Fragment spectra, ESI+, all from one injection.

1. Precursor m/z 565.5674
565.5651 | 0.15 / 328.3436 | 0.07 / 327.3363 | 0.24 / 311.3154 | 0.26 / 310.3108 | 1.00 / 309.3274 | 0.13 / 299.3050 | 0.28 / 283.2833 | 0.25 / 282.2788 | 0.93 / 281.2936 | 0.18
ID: Tentatively N-[2-(hexadecanoylamino)ethyl]octadecanamide, CCCCCCCCCCCCCCCCCC(=O)NCCNC(=O)CCCCCCCCCCCCCCC or a related isomer (C36H72N2O2, [M+H]+). Class: Fatty Acyls. Confidence 0.64. tR 785 s.
Structure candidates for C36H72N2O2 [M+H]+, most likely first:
  0.64 N-[2-(hexadecanoylamino)ethyl]octadecanamide, CCCCCCCCCCCCCCCCCC(=O)NCCNC(=O)CCCCCCCCCCCCCCC
  0.36 other
Peak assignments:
  565.5651 precursor
  327.3363 C20H43N2O+
  310.3108 C20H40NO+
  309.3274 C20H41N2+
  299.3050 C18H39N2O+
  282.2788 C18H36NO+
  281.2936 C18H37N2+

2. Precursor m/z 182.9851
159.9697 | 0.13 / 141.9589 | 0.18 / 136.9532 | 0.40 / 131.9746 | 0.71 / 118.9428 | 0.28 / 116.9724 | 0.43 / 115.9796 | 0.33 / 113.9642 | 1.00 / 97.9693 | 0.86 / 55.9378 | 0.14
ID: Likely inorganic or metal-containing ion. Confidence 0.80. tR 815 s.

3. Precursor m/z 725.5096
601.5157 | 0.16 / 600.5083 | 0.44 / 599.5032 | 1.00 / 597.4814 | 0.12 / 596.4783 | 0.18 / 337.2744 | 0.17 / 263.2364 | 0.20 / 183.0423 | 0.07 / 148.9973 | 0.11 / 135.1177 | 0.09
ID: Likely formula C41H73O8P ([M+H]+, ion C41H74O8P+). Confidence 0.95. tR 615 s.
Structure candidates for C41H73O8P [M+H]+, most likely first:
  0.30 CCCCCC=CCC=CCCCCCCCC(=O)OCC(COP(=O)(O)OCC)OC(=O)CCCCCCCC=CCC=CCCCCC
  0.09 CCC=CCC=CCC=CCCCCCCCCCC(=O)OC(COC(=O)CCCCCCCC=CCCCCCC)COP(=O)(O)OCC
  0.61 other
Peak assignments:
  601.5157 C39H69O4+
  599.5032 C39H67O4+
  337.2744 C21H37O3+
  263.2364 C18H31O+
  183.0423 C5H12O5P+
  135.1177 C10H15+

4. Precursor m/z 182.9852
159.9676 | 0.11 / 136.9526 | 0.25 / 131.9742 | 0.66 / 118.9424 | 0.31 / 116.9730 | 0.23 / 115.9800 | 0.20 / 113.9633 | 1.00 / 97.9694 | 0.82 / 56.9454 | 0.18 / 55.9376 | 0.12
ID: Likely inorganic or metal-containing ion. Confidence 0.80. tR 811 s.

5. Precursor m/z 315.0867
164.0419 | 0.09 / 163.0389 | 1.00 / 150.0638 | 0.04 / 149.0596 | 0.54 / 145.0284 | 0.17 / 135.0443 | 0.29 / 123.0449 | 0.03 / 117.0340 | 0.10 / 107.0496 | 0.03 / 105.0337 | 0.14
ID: Likely formula C17H14O6 ([M+H]+, ion C17H15O6+). Confidence 0.81. tR 302 s.
Structure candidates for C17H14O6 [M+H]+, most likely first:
  0.27 3,4-Dihydroxycinnamoyl-(Z)-2-(3,4-dihydroxyphenyl)ethenol, O=C(C=Cc1ccc(O)c(O)c1)OC=Cc1ccc(O)c(O)c1
  0.06 O=C(C=Cc1ccc(O)c(O)c1)Cc1ccc(O)cc1C(=O)O
  0.04 O=C(C=Cc1ccc(O)c(O)c1)OC=Cc1cc(O)cc(O)c1
  0.63 other
Peak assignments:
  163.0389 C9H7O3+
  149.0596 C9H9O2+
  145.0284 C9H5O2+
  135.0443 C8H7O2+
  117.0340 C8H5O+
  105.0337 C7H5O+

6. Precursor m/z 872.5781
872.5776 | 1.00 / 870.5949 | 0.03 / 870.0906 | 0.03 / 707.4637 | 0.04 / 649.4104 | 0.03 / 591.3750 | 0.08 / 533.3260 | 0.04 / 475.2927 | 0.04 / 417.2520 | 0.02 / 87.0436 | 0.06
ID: Tentative composition C50H83NO9P+. This scan alone may not settle the call. Confidence 0.70. tR 661 s.
Peak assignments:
  872.5776 precursor
  417.2520 C24H35NO5+•
  87.0436 C4H7O2+

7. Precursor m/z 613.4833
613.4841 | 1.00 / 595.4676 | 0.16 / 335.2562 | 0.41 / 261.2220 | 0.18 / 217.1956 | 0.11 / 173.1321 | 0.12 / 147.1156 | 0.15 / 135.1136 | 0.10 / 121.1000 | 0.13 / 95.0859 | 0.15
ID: Ion formula C39H65O5+; adduct and structure open. This scan alone may not settle the call. tR 578 s.

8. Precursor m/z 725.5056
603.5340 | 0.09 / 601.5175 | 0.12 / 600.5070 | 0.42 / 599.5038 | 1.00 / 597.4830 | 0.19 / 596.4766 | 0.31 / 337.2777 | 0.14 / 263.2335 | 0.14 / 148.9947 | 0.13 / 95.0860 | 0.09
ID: Likely formula C41H73O8P ([M+H]+, ion C41H74O8P+). Confidence 0.95. tR 608 s.
Structure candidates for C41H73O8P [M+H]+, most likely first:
  0.30 CCCCCC=CCC=CCCCCCCCC(=O)OCC(COP(=O)(O)OCC)OC(=O)CCCCCCCC=CCC=CCCCCC
  0.09 CCC=CCC=CCC=CCCCCCCCCCC(=O)OC(COC(=O)CCCCCCCC=CCCCCCC)COP(=O)(O)OCC
  0.61 other
Peak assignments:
  603.5340 C39H71O4+
  601.5175 C39H69O4+
  599.5038 C39H67O4+
  95.0860 C7H11+

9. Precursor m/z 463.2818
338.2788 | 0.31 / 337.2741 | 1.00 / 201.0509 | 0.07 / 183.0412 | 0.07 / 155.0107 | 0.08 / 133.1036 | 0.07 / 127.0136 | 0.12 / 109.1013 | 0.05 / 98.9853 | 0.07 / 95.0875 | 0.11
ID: Tentatively CCCCCC=CCC=CCCCCCCCC(=O)OCC(O)COP(=O)(O)OCC or a related isomer (C23H43O7P, [M+H]+). Class: Glycerophospholipids. Confidence 0.53. tR 450 s.
Structure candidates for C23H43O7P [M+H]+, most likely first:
  0.41 CCCCCC=CCC=CCCCCCCCC(=O)OCC(O)COP(=O)(O)OCC
  0.05 CCCCCC=CCC=CCCCCCCCC(=O)OC(CO)COP(=O)(O)OCC (in silico)
  0.54 other
Peak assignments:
  337.2741 C21H37O3+
  183.0412 C5H12O5P+
  155.0107 C3H8O5P+
  109.1013 C8H13+
  98.9853 H4O4P+

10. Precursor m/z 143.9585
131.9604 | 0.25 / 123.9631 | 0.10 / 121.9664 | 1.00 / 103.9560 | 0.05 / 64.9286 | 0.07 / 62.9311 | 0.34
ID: Likely inorganic or metal-containing ion. Confidence 0.80. tR 724 s.

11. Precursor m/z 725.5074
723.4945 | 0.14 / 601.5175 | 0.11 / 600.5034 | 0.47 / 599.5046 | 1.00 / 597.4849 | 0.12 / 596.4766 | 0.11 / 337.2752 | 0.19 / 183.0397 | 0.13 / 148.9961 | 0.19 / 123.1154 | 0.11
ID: Likely formula C41H73O8P ([M+H]+, ion C41H74O8P+). Confidence 0.97. tR 634 s.
Structure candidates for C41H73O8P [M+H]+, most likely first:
  0.30 CCCCCC=CCC=CCCCCCCCC(=O)OCC(COP(=O)(O)OCC)OC(=O)CCCCCCCC=CCC=CCCCCC
  0.09 CCC=CCC=CCC=CCCCCCCCCCC(=O)OC(COC(=O)CCCCCCCC=CCCCCCC)COP(=O)(O)OCC
  0.61 other
Peak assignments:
  601.5175 C39H69O4+
  599.5046 C39H67O4+
  337.2752 C21H37O3+

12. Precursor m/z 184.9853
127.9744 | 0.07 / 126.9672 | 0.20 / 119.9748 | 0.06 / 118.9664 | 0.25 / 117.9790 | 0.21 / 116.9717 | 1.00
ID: Likely inorganic or metal-containing ion. Confidence 0.80. tR 710 s.

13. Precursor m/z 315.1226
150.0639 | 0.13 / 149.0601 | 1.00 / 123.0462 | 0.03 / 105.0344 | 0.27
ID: Tentatively Diethylene glycol dibenzoate, O=C(OCCOCCOC(=O)c1ccccc1)c1ccccc1 (C18H18O5, [M+H]+). Confidence 0.69. tR 280 s.
Structure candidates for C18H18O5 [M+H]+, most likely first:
  0.69 Diethylene glycol dibenzoate, O=C(OCCOCCOC(=O)c1ccccc1)c1ccccc1
  0.31 other
Peak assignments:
  149.0601 C9H9O2+
  105.0344 C7H5O+

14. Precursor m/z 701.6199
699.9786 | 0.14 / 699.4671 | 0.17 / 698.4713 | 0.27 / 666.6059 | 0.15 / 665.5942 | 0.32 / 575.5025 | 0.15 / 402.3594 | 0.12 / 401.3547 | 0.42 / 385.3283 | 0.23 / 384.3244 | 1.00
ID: Tentative composition C44H81N2O4+. Confidence 0.67. tR 579 s.
Structure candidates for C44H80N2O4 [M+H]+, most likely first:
  0.28 CCCCCCC(O)CCCCCCCCCCC(=O)NCc1cccc(CNC(=O)CCCCCCCCCCC(O)CCCCCC)c1
  0.17 CCCCCCC(O)CCCCCCCCCCC(=O)NCc1ccc(CNC(=O)CCCCCCCCCCC(O)CCCCCC)cc1
  0.03 CCCCCCCC(O)CCCCCCCCCC(=O)NCc1cccc(CNC(=O)CCCCCCCCCC(O)CCCCCCC)c1
  0.52 other
Peak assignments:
  666.6059 C44H78N2O2+•
  665.5942 C44H77N2O2+ loss of 2 H2O
  575.5025 C37H67O4+
  401.3547 C26H45N2O+

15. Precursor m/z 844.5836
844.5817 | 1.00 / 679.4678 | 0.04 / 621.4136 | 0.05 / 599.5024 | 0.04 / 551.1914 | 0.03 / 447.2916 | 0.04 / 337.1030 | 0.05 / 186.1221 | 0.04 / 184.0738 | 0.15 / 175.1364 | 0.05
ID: Tentative composition C49H83NO8P+. This scan alone may not settle the call. Confidence 0.74. tR 633 s.
Peak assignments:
  844.5817 precursor
  679.4678 C39H68O7P+
  599.5024 C39H67O4+
  447.2916 C30H39O3+
  184.0738 C5H15NO4P+
  175.1364 C12H17N+•

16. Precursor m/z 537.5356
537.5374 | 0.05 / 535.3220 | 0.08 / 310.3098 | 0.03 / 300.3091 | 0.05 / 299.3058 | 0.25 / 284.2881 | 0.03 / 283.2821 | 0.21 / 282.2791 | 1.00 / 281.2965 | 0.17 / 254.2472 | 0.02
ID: Tentatively N-[2-(hexadecanoylamino)ethyl]hexadecanamide, CCCCCCCCCCCCCCCC(=O)NCCNC(=O)CCCCCCCCCCCCCCC or a related isomer (C34H68N2O2, [M+H]+). Class: Fatty Acyls. Confidence 0.68. tR 718 s.
Structure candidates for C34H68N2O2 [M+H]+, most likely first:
  0.68 N-[2-(hexadecanoylamino)ethyl]hexadecanamide, CCCCCCCCCCCCCCCC(=O)NCCNC(=O)CCCCCCCCCCCCCCC
  0.32 other
Peak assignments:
  537.5374 precursor
  299.3058 C18H39N2O+
  282.2791 C18H36NO+
  281.2965 C18H37N2+

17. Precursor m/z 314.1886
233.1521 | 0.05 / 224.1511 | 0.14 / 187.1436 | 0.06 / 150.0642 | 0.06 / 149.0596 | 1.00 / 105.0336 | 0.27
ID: Candidate ion formulas, none certain: C18H24N3O2+ (90% of fragment height). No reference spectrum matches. tR 377 s.

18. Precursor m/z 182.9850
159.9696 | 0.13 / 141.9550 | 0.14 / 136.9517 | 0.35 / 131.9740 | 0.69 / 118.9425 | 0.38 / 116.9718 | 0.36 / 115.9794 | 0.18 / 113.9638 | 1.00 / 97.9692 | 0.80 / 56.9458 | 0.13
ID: Likely inorganic or metal-containing ion. Confidence 0.80. tR 818 s.

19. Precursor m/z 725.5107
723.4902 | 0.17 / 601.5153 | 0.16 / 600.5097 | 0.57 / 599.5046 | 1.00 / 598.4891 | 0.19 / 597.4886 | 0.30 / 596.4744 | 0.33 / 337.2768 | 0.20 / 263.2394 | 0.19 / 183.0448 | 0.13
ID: Likely formula C41H73O8P ([M+H]+, ion C41H74O8P+). Confidence 0.94. tR 607 s.
Structure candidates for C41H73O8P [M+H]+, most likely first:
  0.30 CCCCCC=CCC=CCCCCCCCC(=O)OCC(COP(=O)(O)OCC)OC(=O)CCCCCCCC=CCC=CCCCCC
  0.09 CCC=CCC=CCC=CCCCCCCCCCC(=O)OC(COC(=O)CCCCCCCC=CCCCCCC)COP(=O)(O)OCC
  0.61 other
Peak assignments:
  600.5097 C39H68O4+•
  599.5046 C39H67O4+
  183.0448 C12H7O2+

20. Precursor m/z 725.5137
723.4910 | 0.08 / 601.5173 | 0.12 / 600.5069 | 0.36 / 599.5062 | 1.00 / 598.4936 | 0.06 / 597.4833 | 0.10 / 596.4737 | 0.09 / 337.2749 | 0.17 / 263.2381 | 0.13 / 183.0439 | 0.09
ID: Likely formula C41H73O8P ([M+H]+, ion C41H74O8P+). Confidence 0.98. tR 617 s.
Structure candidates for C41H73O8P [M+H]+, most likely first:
  0.30 CCCCCC=CCC=CCCCCCCCC(=O)OCC(COP(=O)(O)OCC)OC(=O)CCCCCCCC=CCC=CCCCCC
  0.09 CCC=CCC=CCC=CCCCCCCCCCC(=O)OC(COC(=O)CCCCCCCC=CCCCCCC)COP(=O)(O)OCC
  0.61 other
Peak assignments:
  601.5173 C39H69O4+
  599.5062 C39H67O4+
  337.2749 C21H37O3+
  263.2381 C18H31O+
  183.0439 C12H7O2+

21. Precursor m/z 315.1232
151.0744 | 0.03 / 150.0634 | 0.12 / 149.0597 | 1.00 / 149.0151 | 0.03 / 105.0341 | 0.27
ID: Tentatively Diethylene glycol dibenzoate, O=C(OCCOCCOC(=O)c1ccccc1)c1ccccc1 (C18H18O5, [M+H]+). Confidence 0.69. tR 203 s.
Structure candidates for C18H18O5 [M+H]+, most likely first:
  0.69 Diethylene glycol dibenzoate, O=C(OCCOCCOC(=O)c1ccccc1)c1ccccc1
  0.31 other
Peak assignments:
  149.0597 C9H9O2+
  105.0341 C7H5O+

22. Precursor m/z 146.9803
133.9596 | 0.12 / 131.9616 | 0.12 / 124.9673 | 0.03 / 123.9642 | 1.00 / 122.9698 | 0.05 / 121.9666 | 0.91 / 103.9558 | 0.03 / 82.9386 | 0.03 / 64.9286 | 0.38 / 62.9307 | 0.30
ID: Likely inorganic or metal-containing ion. Confidence 0.80. tR 788 s.

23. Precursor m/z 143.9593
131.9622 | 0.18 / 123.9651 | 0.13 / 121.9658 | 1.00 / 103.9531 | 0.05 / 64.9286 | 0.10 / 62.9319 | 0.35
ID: Likely inorganic or metal-containing ion. Confidence 0.80. tR 692 s.

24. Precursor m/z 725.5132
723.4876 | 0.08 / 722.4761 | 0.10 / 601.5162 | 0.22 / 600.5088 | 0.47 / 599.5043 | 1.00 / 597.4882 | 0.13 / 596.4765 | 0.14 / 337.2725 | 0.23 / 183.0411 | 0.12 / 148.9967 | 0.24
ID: Likely formula C41H73O8P ([M+H]+, ion C41H74O8P+). Confidence 0.95. tR 648 s.
Structure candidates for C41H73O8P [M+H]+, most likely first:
  0.30 CCCCCC=CCC=CCCCCCCCC(=O)OCC(COP(=O)(O)OCC)OC(=O)CCCCCCCC=CCC=CCCCCC
  0.09 CCC=CCC=CCC=CCCCCCCCCCC(=O)OC(COC(=O)CCCCCCCC=CCCCCCC)COP(=O)(O)OCC
  0.61 other
Peak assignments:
  601.5162 C39H69O4+
  599.5043 C39H67O4+
  337.2725 C21H37O3+
  183.0411 C5H12O5P+

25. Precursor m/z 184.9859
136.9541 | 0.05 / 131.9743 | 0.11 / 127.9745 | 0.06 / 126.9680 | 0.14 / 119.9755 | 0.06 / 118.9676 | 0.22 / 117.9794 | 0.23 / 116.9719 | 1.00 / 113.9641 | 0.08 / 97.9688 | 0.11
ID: Likely inorganic or metal-containing ion. Confidence 0.80. tR 793 s.

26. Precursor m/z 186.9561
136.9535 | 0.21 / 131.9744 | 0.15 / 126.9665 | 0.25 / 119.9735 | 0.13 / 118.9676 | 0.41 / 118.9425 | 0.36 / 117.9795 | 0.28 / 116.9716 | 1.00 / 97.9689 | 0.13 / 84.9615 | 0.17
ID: Likely inorganic or metal-containing ion. Confidence 0.80. tR 801 s.

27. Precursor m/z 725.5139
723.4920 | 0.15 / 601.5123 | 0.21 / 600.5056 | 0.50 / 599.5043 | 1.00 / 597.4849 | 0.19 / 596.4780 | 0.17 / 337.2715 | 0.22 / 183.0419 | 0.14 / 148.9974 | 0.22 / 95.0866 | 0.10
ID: Likely formula C41H73O8P ([M+H]+, ion C41H74O8P+). Confidence 0.96. tR 646 s.
Structure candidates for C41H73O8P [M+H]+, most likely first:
  0.30 CCCCCC=CCC=CCCCCCCCC(=O)OCC(COP(=O)(O)OCC)OC(=O)CCCCCCCC=CCC=CCCCCC
  0.09 CCC=CCC=CCC=CCCCCCCCCCC(=O)OC(COC(=O)CCCCCCCC=CCCCCCC)COP(=O)(O)OCC
  0.61 other
Peak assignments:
  599.5043 C39H67O4+
  183.0419 C5H12O5P+
  95.0866 C7H11+

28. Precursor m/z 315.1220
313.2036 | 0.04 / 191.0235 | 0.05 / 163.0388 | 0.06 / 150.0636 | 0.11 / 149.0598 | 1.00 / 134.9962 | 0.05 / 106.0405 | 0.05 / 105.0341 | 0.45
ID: Tentatively Diethylene glycol dibenzoate, O=C(OCCOCCOC(=O)c1ccccc1)c1ccccc1 (C18H18O5, [M+H]+). Confidence 0.68. tR 314 s.
Structure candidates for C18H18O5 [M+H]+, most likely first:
  0.68 Diethylene glycol dibenzoate, O=C(OCCOCCOC(=O)c1ccccc1)c1ccccc1
  0.32 other
Peak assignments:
  163.0388 C9H7O3+
  149.0598 C9H9O2+
  105.0341 C7H5O+

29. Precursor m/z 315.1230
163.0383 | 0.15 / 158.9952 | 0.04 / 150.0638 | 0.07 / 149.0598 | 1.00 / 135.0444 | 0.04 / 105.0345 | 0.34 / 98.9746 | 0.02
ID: Tentatively Diethylene glycol dibenzoate, O=C(OCCOCCOC(=O)c1ccccc1)c1ccccc1 (C18H18O5, [M+H]+). Confidence 0.68. tR 296 s.
Structure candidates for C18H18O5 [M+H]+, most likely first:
  0.68 Diethylene glycol dibenzoate, O=C(OCCOCCOC(=O)c1ccccc1)c1ccccc1
  0.32 other
Peak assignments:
  163.0383 C9H7O3+
  149.0598 C9H9O2+
  105.0345 C7H5O+

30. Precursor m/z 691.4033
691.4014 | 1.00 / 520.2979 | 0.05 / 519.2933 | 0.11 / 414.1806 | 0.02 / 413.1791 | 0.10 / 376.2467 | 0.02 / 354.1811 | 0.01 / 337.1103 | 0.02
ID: Tentative composition C36H60NaO11+. This scan alone may not settle the call. Confidence 0.75. tR 479 s.
Peak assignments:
  691.4014 precursor
  337.1103 C11H22NaO10+

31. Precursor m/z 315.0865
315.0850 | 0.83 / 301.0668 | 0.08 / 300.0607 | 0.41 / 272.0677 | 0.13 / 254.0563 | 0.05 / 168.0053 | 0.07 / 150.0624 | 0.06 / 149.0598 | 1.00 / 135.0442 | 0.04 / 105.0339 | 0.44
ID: Tentatively Pectolinarigenin, COc1ccc(-c2cc(=O)c3c(O)c(OC)c(O)cc3o2)cc1 or a related isomer (C17H14O6, [M+H]+). Class: Flavonoids. Confidence 0.54. tR 335 s.
Peak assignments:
  315.0850 precursor
  272.0677 C15H12O5+•
  149.0598 C9H9O2+
  105.0339 C7H5O+

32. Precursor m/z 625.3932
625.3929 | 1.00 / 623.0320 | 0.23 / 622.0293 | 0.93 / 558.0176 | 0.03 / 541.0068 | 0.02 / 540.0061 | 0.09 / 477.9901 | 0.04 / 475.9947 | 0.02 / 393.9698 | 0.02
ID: Ion formula C32H58NaO10+; adduct and structure open. Another ion of the same compound would help confirm this. Much of the strong signal is not assigned to this ion. tR 435 s.

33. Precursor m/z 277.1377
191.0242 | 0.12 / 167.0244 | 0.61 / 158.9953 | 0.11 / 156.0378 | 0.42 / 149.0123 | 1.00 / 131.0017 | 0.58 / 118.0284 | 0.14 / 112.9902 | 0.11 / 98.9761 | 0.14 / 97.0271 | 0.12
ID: Likely calcium adduct ion: CaC11H27NO2S+. Confidence 0.58. tR 408 s.

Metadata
Source given for the study: food metagenome
Acquired on: maXis
Material: Basil_raw
Setting: solid material, frozen
Method: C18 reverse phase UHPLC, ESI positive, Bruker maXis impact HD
Extract: ethanol-water (19:1)
Food category: food_source_plant
Dataset: GFOP - Food - Beverage - Data set 1
MassIVE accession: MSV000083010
